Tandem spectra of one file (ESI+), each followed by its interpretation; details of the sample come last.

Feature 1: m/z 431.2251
70.0654=10 [C4H8N+]
72.0811=8 [C4H10N+]
75.0555=10 [C2H7N2O+]
84.0445=12 [C4H6NO+]
84.0809=6 [C5H10N+]
85.0285=14 [C4H5O2+]
86.0965=28 [C5H12N+]
87.0554=9 [C3H7N2O+]
97.0286=6 [C5H5O2+]
101.0710=16 [C4H9N2O+]
102.0550=10 [C4H8NO2+]
110.0712=4 [C5H8N3+]
115.0502=16 [C4H7N2O2+]
120.0808=90 [C8H10N+]
127.0390=7 [C6H7O3+]
129.1022=7 [C6H13N2O+]
130.0499=47 [C5H8NO3+]
136.0619=8 [C5H6N5+]
143.1179=53 [C7H15N2O+]
145.0496=9 [C6H9O4+]
147.0764=100 [C5H11N2O3+]
148.0800=5
166.0863=93 [C9H12NO2+]
170.0447=10 [C7H8NO4+]
171.1129=13 [C8H15N2O2+]
187.0713=16 [C7H11N2O4+]
189.0543=4 [C11H9O3+]
204.0979=25 [C7H14N3O4+]
235.0600=10
244.0927=6 [C9H14N3O5+]
257.1602=4 [C11H21N4O3+]
261.1190=36 [C9H17N4O5+]
270.1334=7
285.1556=6 [C12H21N4O4+]
396.1871=5 [C17H26N5O6+ (H2O + NH3 lost)]
431.2271=7 [C17H31N6O7+ precursor]
Assignment: C17H31N6O7+; most likely C17H30N6O7 as [M+H]+. No structure assigned. Class: Polypeptides. A better scan would help confirm this. Estimated probability 0.89. RT = 0.5 min.
Candidates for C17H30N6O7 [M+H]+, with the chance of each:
- CC(C)CC(NC(=O)C(N)CC(N)=O)C(=O)NC(CCC(N)=O)C(=O)NCC(=O)O 0.07
- CCC(C)C(NC(=O)C(N)CC(N)=O)C(=O)NC(CCC(N)=O)C(=O)NCC(=O)O (in silico) 0.04
- something else 0.89

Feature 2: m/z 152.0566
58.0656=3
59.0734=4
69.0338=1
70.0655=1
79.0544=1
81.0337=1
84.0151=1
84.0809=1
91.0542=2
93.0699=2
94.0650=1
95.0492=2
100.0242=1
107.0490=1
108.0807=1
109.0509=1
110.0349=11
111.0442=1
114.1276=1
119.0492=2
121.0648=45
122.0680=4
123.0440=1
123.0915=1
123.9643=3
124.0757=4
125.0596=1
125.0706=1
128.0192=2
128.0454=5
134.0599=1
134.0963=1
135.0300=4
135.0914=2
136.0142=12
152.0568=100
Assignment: The ion is C5H6N5O+. RT = 0.5 min

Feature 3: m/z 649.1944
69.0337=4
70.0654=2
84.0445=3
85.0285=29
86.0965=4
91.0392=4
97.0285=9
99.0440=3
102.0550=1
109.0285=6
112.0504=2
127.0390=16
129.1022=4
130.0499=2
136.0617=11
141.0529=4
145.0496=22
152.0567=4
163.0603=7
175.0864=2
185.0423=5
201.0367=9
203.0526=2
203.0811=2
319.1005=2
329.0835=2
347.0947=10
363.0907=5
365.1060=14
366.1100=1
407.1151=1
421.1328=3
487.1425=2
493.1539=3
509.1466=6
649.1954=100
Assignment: Low-mass fragments fit 130.0499 C5H8NO3+, 91.0392 C3H7O3+, 86.0965 C5H12N+, 85.0285 C4H5O2+, 84.0445 C4H6NO+, 70.0654 C4H8N+, 69.0337 C4H5O+. RT = 0.5 min

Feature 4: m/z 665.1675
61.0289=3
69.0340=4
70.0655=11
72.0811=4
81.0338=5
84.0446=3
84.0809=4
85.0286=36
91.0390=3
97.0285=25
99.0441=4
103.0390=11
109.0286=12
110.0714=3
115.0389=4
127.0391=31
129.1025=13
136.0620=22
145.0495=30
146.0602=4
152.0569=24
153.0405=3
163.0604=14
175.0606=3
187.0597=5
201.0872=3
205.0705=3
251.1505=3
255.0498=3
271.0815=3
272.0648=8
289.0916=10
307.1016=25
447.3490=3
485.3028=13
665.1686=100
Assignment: Low-mass fragments fit 129.1025 C6H13N2O+, 115.0389 C5H7O3+, 103.0390 C4H7O3+, 91.0390 C3H7O3+, 85.0286 C4H5O2+, 84.0809 C5H10N+, 84.0446 C4H6NO+, 81.0338 C5H5O+, 72.0811 C4H10N+, 70.0655 C4H8N+, 69.0340 C4H5O+, 61.0289 C2H5O2+. Often a marker: 70.0655 (proline immonium); isomers are possible. RT = 0.5 min

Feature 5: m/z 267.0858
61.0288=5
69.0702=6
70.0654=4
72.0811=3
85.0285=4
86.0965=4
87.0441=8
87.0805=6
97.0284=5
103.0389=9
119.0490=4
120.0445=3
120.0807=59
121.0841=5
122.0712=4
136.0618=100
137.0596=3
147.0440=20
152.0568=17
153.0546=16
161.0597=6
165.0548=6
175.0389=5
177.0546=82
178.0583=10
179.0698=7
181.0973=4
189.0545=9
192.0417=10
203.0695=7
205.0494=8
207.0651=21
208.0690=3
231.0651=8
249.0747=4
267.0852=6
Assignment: Mass differences fit C2H4O2 to 207.0651. Low-mass fragments fit 120.0807 C8H10N+, 103.0389 C4H7O3+, 87.0441 C4H7O2+, 69.0702 C5H9+, 61.0288 C2H5O2+. Often a marker: 120.0807 (phenylalanine immonium); isomers are possible. RT = 0.5 min

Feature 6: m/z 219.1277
60.0442=24 [C2H6NO+]
70.0654=6 [C4H8N+]
72.0810=25 [C4H10N+]
73.0650=13 [C4H9O+]
73.0843=8
84.0808=5 [C5H10N+]
85.0285=13
85.0649=28 [C5H9O+]
86.0965=32 [C5H12N+]
87.0442=5
90.0373=4 [C3H8NS+]
90.0549=28
95.0603=8 [C5H7N2+]
111.0440=6
114.0913=5 [C6H12NO+]
115.0865=11 [C5H11N2O+]
116.0343=6
118.0320=9 [C4H8NOS+]
124.0756=9 [C7H10NO+ (CH9N3S lost)]
132.1018=24
142.0862=7
144.1019=5
146.0600=21
159.0950=71 [C7H15N2S+ (CH4N2O lost)]
160.0790=83 [C7H14NOS+ (CH5N3 lost)]
161.0824=7
172.1331=7
173.1282=30
174.1013=6
176.1182=7
177.1055=6 [C7H17N2OS+ (CH2N2 lost)]
184.0061=6
184.0968=22
202.0166=13
202.1074=28
219.1286=100 [C8H19N4OS+ precursor]
Assignment: Best ion formula, uncertain: C8H19N4OS+. This spectrum alone may not be enough to confirm it. Estimated probability 0.74. RT = 0.5 min

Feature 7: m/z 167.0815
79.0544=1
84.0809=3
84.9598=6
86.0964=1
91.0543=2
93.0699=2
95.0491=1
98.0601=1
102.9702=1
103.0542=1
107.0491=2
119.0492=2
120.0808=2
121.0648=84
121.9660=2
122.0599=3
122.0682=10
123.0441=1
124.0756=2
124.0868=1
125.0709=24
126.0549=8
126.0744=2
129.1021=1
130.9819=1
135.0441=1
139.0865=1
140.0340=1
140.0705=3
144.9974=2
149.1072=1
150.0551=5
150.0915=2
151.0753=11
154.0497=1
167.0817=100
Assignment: C8H11N2O2+; most likely C8H10N2O2 as [M+H]+. No structure assigned. RT = 0.5 min

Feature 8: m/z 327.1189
70.0655=13 [C4H8N+]
72.0811=4 [C4H10N+]
84.0445=32 [C4H6NO+]
84.0810=4 [C5H10N+]
85.0285=15 [C4H5O2+]
85.0649=19 [C5H9O+]
86.0319=5
86.0965=4
97.0285=6 [C5H5O2+]
103.0754=5 [C5H11O2+]
107.0491=3
110.0713=5
113.0597=10 [C6H9O2+]
118.0860=4 [C5H12NO2+]
127.0390=6 [C6H7O3+]
130.0499=17 [C5H8NO3+]
131.0703=12 [C6H11O3+]
135.0440=18 [C8H7O2+]
136.0759=4
139.0389=30 [C7H7O3+]
145.0494=3
149.0809=8 [C6H13O4+]
152.0706=100 [C8H10NO2+]
153.0746=9
163.0392=7 [C9H7O3+]
166.0861=6 [C9H12NO2+]
181.0495=68 [C9H9O4+]
182.0532=8
197.0593=4 [C13H9O2+]
198.0761=83 [C9H12NO4+]
199.0796=9
218.0813=17 [C12H12NO3+]
264.0866=7 [C13H14NO5+ (CH5NO2 lost)]
310.0918=10 [C14H16NO7+ (NH3 lost)]
310.1292=4
327.1188=13 [C14H19N2O7+ precursor]
Assignment: Tentatively NC(CCC(=O)NC(Cc1ccc(O)c(O)c1)C(=O)O)C(=O)O (C14H18N2O7, [M+H]+). Estimated probability 0.69. RT = 0.5 min.
Candidates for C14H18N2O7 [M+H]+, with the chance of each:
- NC(CCC(=O)NC(Cc1ccc(O)c(O)c1)C(=O)O)C(=O)O 0.69
- something else 0.31

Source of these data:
Organism: Mus musculus
Acquired on: Q Exactive
Study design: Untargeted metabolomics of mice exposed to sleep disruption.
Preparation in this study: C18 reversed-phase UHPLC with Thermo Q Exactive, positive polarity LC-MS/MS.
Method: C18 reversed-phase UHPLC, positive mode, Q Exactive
Strain: C57BL/6N
Treatment: sleep disruption (group not specified)
Study: ONR MouseStudy
